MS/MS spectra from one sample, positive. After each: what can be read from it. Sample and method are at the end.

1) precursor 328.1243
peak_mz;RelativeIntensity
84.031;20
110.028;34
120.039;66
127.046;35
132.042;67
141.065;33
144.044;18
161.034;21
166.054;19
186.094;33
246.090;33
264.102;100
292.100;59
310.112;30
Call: Precursor loses H2O to 310.112. Fragments with one fitting formula: 141.065 C6H9N2O2+. It comes off at 0.6 min.

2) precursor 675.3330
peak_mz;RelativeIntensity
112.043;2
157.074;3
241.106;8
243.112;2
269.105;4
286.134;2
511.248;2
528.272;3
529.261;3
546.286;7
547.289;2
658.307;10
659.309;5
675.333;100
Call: Tentative formulas, best first: C29H52N2NaO14+ (96% of fragment height). Precursor loses NH3 to 658.307, C5H7NO3 to 546.286. It comes off at 0.7 min.

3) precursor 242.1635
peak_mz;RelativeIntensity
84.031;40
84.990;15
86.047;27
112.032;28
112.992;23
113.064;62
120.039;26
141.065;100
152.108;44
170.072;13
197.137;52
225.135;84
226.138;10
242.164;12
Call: Precursor loses NH3 to 225.135. It comes off at 0.7 min.

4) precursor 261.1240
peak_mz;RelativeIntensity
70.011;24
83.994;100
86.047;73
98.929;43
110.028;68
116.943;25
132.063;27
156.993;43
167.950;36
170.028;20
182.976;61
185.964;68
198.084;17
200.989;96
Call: Unassigned. It comes off at 1.0 min.

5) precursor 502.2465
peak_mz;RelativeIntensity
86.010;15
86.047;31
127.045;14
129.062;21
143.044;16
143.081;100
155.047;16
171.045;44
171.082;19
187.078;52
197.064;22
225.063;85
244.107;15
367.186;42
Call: Fragments with one fitting formula: 143.081 C6H11N2O2+. It comes off at 1.1 min.

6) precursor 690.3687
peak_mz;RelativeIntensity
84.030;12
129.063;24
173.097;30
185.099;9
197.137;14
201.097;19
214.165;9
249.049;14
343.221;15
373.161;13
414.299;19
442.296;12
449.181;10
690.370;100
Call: Unassigned. It comes off at 1.4 min.

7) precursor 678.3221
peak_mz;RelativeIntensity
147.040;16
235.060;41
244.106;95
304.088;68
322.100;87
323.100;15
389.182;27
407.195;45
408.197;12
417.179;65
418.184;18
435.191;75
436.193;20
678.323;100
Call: Tentative formulas, best first: C37H48N3O7S+ (100% of fragment height). It comes off at 1.6 min.

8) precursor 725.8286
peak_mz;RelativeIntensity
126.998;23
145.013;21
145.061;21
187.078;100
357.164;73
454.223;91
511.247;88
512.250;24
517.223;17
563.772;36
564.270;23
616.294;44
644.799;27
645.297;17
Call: Precursor loses C6H10O5 to 563.772. Fragments with one fitting formula: 145.061 C5H9N2O3+. It comes off at 2.0 min.

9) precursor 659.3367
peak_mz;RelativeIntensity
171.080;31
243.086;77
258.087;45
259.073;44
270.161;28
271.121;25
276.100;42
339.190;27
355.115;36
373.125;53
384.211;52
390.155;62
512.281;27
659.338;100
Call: Tentative composition C27H47N8O11+. The call may need more than this one scan. Estimated probability 0.66. It comes off at 2.0 min.
Peak assignments: m/z 659.338 precursor; m/z 390.155 C20H24NO7+; m/z 373.125 C15H21N2O9+; m/z 276.100 C14H10N7+; m/z 271.121 C19H15N2+; m/z 270.161 C16H20N3O+; m/z 258.087 C13H12N3O3+; m/z 171.080 C12H11O+

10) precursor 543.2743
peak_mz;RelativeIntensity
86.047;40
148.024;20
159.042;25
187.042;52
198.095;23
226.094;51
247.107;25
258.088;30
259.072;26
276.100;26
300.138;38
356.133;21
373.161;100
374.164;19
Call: Not annotated. It comes off at 2.1 min.

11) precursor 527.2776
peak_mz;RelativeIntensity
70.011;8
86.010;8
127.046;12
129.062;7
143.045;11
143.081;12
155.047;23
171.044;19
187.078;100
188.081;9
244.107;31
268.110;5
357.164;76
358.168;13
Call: Fragments with one fitting formula: 143.081 C6H11N2O2+, 143.045 C5H7N2O3+. It comes off at 2.4 min.

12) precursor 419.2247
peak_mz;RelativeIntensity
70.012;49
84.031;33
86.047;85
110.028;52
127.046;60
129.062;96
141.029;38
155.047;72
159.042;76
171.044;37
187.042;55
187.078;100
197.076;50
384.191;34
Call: Fragments with one fitting formula: 141.029 C5H5N2O3+. It comes off at 2.4 min.

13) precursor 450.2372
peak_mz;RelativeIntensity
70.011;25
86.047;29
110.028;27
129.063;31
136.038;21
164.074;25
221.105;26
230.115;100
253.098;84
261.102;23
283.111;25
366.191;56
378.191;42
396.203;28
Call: Precursor loses 3 H2O to 396.203. It comes off at 2.4 min.

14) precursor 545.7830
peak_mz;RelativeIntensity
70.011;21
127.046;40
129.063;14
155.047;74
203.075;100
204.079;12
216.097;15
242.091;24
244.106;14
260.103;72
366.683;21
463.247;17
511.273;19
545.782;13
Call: Not annotated. It comes off at 2.4 min.

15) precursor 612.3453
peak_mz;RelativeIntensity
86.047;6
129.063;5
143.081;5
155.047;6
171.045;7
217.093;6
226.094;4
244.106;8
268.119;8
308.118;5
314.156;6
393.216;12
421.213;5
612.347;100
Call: Fragments with one fitting formula: 143.081 C6H11N2O2+. It comes off at 2.5 min.

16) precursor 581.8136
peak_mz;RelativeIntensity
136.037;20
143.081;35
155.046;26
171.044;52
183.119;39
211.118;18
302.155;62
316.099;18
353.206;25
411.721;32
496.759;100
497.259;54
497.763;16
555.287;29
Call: Fragments with one fitting formula: 143.081 C6H11N2O2+. It comes off at 2.7 min.

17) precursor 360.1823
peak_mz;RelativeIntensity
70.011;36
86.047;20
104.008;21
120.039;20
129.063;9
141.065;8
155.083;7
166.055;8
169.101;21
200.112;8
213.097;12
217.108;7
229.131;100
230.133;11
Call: Fragments with one fitting formula: 169.101 C13H13+, 141.065 C6H9N2O2+. It comes off at 2.7 min.

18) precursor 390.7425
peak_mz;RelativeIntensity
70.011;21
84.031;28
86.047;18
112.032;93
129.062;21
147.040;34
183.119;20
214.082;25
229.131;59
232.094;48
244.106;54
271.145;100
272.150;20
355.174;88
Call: Not annotated. It comes off at 2.7 min.

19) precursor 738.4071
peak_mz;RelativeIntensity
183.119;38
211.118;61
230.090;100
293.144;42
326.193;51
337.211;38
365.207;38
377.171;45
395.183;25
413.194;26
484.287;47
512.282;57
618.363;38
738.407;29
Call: Unassigned. It comes off at 3.0 min.

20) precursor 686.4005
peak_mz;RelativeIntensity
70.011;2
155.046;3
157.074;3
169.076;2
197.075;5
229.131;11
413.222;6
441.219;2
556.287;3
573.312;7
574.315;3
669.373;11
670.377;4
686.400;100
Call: Precursor loses NH3 to 669.373. It comes off at 3.0 min.

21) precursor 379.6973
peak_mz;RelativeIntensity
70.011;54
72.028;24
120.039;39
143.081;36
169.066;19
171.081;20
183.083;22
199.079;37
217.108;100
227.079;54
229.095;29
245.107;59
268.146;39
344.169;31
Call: Fragments with one fitting formula: 143.081 C6H11N2O2+. It comes off at 3.2 min.

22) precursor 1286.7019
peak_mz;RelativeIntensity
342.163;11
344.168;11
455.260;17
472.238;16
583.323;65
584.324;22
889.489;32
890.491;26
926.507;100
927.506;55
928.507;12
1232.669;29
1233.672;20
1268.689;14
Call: Precursor loses H2O to 1268.689, 3 H2O to 1232.669. It comes off at 3.4 min.

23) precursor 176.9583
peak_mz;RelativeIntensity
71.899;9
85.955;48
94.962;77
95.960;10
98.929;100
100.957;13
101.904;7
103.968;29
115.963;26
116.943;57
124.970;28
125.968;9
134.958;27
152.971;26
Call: Reads as inorganic or metal-containing ion. Estimated probability 0.80. It comes off at 4.1 min.

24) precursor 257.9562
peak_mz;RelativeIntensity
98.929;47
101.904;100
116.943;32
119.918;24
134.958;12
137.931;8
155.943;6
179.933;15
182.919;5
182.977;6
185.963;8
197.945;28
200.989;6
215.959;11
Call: Reads as inorganic or metal-containing ion. Estimated probability 0.80. It comes off at 4.1 min.

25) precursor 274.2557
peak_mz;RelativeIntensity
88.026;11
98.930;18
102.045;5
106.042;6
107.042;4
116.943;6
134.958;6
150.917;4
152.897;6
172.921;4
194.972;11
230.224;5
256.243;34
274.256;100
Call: Precursor loses H2O to 256.243. It comes off at 4.3 min.

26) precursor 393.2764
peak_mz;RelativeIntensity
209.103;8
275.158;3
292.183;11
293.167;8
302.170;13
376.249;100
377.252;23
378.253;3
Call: Tentative formulas, best first: C22H37N2O4+ (49% of fragment height). Top candidate: [M+H]+ of C22H36N2O4. Precursor loses NH3 to 376.249. It comes off at 4.4 min.

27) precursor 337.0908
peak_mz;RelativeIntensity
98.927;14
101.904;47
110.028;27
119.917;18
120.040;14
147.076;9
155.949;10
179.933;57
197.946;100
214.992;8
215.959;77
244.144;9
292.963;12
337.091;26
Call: Fragments with one fitting formula: 147.076 C5H11N2O3+. It comes off at 4.4 min.

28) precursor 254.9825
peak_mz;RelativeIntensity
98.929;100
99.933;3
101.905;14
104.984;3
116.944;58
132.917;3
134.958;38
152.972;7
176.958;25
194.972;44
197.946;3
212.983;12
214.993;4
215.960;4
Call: Reads as inorganic or metal-containing ion. Estimated probability 0.80. It comes off at 4.6 min.

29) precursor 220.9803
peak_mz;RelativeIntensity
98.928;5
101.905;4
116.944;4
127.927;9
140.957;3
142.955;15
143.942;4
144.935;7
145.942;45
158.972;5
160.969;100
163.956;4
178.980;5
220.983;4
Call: Reads as inorganic or metal-containing ion. Estimated probability 0.80. It comes off at 4.7 min.

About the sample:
Source: Bacteroides thetaiotaomicron
Mass spectrometer: impact HD
Preparation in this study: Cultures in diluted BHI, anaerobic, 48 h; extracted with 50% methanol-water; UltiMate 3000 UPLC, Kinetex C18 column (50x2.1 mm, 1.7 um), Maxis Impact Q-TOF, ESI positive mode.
Strain: VPI-5482
Treatment: no supplement (control)
Setting: anaerobic
Medium: diluted BHI
Extract: 50% methanol-water
Time: 48 h
Dataset: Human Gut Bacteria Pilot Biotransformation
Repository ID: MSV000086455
